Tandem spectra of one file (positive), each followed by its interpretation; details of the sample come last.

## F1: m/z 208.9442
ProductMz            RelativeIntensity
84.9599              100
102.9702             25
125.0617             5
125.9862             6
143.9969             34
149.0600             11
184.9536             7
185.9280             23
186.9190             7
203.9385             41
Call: Likely inorganic or metal-containing ion. (p = 0.80). Retention 396 s.

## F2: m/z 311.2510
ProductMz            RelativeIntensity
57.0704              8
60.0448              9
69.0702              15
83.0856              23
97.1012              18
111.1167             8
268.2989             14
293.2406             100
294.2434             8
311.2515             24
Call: Losses from the precursor: H2O to 293.2406. Retention 354 s.

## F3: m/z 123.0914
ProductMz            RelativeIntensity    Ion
64.9276              2
72.9374              3
82.0652              3                    C5H8N+ (C2H3N lost)
83.0605              2                    C4H7N2+ (C3H4 lost)
90.9477              1
94.0651              2                    C6H8N+ (CH3N lost)
95.0603              1                    C5H7N2+ (C2H4 lost)
107.0603             1                    C6H7N2+ (CH4 lost)
123.0916             100                  precursor
Call: The ion is C7H11N2+. (p = 1.00). Retention 348 s.

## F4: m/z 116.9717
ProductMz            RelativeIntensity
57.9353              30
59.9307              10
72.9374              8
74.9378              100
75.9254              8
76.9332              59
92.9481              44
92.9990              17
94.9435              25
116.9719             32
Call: Likely inorganic or metal-containing ion. (p = 0.80). Retention 357 s.

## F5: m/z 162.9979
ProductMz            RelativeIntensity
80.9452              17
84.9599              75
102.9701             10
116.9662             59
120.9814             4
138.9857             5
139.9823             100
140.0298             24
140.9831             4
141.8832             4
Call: Likely inorganic or metal-containing ion. A better scan would help confirm this. (p = 0.78). Retention 472 s.

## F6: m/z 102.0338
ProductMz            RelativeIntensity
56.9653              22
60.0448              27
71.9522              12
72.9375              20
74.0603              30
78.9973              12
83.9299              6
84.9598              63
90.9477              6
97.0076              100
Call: Unknown. Retention 404 s.

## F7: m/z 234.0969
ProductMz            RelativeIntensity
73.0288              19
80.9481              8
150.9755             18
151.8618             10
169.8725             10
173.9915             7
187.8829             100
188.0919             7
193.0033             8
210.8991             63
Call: Best ion formula, uncertain: C9H16NO6+. The call may need more than this one scan. Some main peaks are unassigned, so the spectrum may be mixed. Retention 348 s.

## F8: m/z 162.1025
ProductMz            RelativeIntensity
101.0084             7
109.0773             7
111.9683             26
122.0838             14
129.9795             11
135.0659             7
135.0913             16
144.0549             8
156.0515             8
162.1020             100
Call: Best ion formula, uncertain: C9H12N3+. May be an in-source fragment. Retention 345 s.

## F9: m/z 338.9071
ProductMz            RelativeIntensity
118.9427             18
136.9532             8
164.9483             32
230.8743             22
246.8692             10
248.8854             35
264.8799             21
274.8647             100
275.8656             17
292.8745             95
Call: Likely inorganic or metal-containing ion. (p = 0.80). Retention 361 s.

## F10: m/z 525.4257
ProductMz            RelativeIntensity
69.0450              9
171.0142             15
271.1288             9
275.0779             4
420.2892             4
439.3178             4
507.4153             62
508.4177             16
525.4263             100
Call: Losses from the precursor: H2O to 507.4153. Tentative formulas, best first: C30H57N2O5+ (score 0.95, explains 57%). Top candidate: [M+H]+ of C30H56N2O5. Under C30H57N2O5+: peaks explained: 507.4153 C30H55N2O4+, 439.3178 C24H43N2O5+, 271.1288 C12H19N2O5+, 69.0450 C3H5N2+. Retention 355 s.

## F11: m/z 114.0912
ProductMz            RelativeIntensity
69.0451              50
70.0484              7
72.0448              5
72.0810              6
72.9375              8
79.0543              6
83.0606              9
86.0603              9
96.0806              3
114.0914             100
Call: The ion is C6H12NO+. Retention 344 s.

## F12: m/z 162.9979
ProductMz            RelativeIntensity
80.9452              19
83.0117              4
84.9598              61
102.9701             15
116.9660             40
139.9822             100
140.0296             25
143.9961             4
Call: Likely inorganic or metal-containing ion. (p = 0.80). Retention 576 s.

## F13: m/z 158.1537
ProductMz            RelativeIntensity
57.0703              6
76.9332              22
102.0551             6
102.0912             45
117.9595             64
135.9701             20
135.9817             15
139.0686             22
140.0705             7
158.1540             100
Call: Likely formula C9H19NO ([M+H]+, ion C9H20NO+). Retention 347 s.

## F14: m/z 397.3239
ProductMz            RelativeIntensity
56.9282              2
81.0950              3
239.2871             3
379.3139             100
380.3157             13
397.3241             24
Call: Losses from the precursor: H2O to 379.3139. Tentative formulas, best first: C23H45N2OS+ (score 0.20, explains 54%). Retention 346 s.

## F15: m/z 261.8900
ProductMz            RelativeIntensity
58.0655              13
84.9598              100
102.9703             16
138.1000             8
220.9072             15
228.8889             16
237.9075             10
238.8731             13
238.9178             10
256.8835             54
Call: Likely inorganic or metal-containing ion. (p = 0.80). Retention 371 s.

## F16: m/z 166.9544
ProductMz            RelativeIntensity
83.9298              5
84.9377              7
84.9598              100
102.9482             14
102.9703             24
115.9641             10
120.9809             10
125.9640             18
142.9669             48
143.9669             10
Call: Likely inorganic or metal-containing ion. (p = 0.80). Retention 374 s.

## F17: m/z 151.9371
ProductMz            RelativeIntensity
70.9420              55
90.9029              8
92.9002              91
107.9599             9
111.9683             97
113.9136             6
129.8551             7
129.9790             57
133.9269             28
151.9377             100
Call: Likely inorganic or metal-containing ion. (p = 0.80). Retention 479 s.

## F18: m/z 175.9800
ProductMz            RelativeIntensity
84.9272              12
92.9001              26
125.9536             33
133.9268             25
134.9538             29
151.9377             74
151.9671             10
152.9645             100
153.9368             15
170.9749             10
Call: Likely inorganic or metal-containing ion. (p = 0.80). Retention 365 s.

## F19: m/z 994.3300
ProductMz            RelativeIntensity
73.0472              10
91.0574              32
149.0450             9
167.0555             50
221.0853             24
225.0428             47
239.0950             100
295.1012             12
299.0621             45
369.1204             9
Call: Likely siloxane background ion. (p = 0.95). Retention 297 s.

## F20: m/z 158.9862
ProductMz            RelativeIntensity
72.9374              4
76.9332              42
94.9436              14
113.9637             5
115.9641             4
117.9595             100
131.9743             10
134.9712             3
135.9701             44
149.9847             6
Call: Likely inorganic or metal-containing ion. (p = 0.80). Retention 363 s.

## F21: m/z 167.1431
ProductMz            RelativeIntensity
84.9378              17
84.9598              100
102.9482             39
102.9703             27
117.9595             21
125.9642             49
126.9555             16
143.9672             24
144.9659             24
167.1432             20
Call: Likely inorganic or metal-containing ion. (p = 0.80). Retention 619 s.

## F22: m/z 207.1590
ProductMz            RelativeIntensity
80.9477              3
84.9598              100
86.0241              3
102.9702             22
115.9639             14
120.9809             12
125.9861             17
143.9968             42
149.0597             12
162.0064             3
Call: Best ion formula, uncertain: C10H23O4+. The call may need more than this one scan. Some main peaks are unassigned, so the spectrum may be mixed. Retention 605 s.

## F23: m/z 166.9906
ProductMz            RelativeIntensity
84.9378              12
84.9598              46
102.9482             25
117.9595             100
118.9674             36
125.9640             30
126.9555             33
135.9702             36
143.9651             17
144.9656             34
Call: Likely inorganic or metal-containing ion. (p = 0.80). Retention 364 s.

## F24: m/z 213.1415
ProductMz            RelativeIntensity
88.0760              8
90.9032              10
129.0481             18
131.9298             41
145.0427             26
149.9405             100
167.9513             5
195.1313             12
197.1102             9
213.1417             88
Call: Losses from the precursor: H2O to 195.1313. Retention 344 s.

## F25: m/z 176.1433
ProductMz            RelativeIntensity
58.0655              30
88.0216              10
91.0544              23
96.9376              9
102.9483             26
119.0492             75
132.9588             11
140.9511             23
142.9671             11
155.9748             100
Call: Unassigned. Retention 601 s.

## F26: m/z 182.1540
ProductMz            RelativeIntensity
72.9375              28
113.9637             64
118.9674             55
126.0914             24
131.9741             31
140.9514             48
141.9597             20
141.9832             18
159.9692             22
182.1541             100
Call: Likely inorganic or metal-containing ion. (p = 0.80). Retention 606 s.

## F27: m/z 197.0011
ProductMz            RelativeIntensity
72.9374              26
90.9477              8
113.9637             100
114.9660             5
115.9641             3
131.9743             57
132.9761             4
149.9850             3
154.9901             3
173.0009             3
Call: Likely inorganic or metal-containing ion. (p = 0.80). Retention 378 s.

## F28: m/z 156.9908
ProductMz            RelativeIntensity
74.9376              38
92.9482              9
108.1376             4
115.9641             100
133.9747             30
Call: Likely inorganic or metal-containing ion. (p = 0.80). Retention 238 s.

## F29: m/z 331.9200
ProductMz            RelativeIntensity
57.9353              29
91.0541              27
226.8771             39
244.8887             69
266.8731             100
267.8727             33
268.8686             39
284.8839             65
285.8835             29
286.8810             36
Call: Likely inorganic or metal-containing ion. (p = 0.80). Retention 359 s.

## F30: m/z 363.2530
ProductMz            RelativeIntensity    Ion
57.0704              100                  C4H9+
99.1177              5                    C7H15+
143.0540             5
149.0235             78                   C8H5O3+
213.8999             5
227.7607             6
269.8347             6
325.8072             6
Call: Tentatively Diheptyl phthalate, CCCCCCCOC(=O)c1ccccc1C(=O)OCCCCCCC or a related isomer (C22H34O4, [M+H]+). Class: Benzene and substituted derivatives. (p = 0.64). Retention 171 s.
Chance of each structure for C22H34O4 [M+H]+: Diisoheptyl phthalate, CC(C)CCCCOC(=O)c1ccccc1C(=O)OCCCCC(C)C (30%); Diheptyl phthalate, CCCCCCCOC(=O)c1ccccc1C(=O)OCCCCCCC (13%); bis(4,4-dimethylpentyl) benzene-1,2-dicarboxylate, CC(C)(C)CCCOC(=O)c1ccccc1C(=O)OCCCC(C)(C)C (8%); bis(2-ethylpentyl) benzene-1,2-dicarboxylate, CCCC(CC)COC(=O)c1ccccc1C(=O)OCC(CC)CCC (5%); bis(4-methylhexyl) benzene-1,2-dicarboxylate, CCC(C)CCCOC(=O)c1ccccc1C(=O)OCCCC(C)CC (5%); other (39%)

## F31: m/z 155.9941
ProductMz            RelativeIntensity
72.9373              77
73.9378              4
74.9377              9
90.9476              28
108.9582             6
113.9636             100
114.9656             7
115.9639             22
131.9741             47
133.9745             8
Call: Likely inorganic or metal-containing ion. (p = 0.80). Retention 358 s.

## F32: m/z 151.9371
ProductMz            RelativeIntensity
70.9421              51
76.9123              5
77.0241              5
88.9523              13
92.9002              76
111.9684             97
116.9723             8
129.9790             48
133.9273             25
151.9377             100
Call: Likely inorganic or metal-containing ion. (p = 0.80). Retention 552 s.

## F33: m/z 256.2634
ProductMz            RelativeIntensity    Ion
57.0704              3                    C4H9+
58.9522              1
71.0856              1                    C5H11+
88.0758              11                   C4H10NO+
102.0915             5                    C5H12NO+
116.1067             2                    C6H14NO+
200.8905             1
256.2635             100                  precursor
Call: Likely Palmitamide, CCCCCCCCCCCCCCCC(N)=O or a close isomer (C16H33NO, [M+H]+). (p = 0.84). Retention 166 s.
Chance of each structure for C16H33NO [M+H]+: Palmitamide, CCCCCCCCCCCCCCCC(N)=O (84%); other (16%)

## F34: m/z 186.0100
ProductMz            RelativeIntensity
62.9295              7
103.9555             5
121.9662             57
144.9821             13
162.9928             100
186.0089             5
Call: Likely inorganic or metal-containing ion. (p = 0.80). Retention 351 s.

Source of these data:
MS platform: Q Exactive
Study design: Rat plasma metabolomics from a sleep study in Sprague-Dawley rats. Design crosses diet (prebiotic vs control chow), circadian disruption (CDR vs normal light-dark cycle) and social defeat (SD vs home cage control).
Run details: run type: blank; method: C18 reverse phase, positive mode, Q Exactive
Dataset: ONR Primary - Rat - plasma
Keywords: GNPS, ONR, sleep, metabolomics
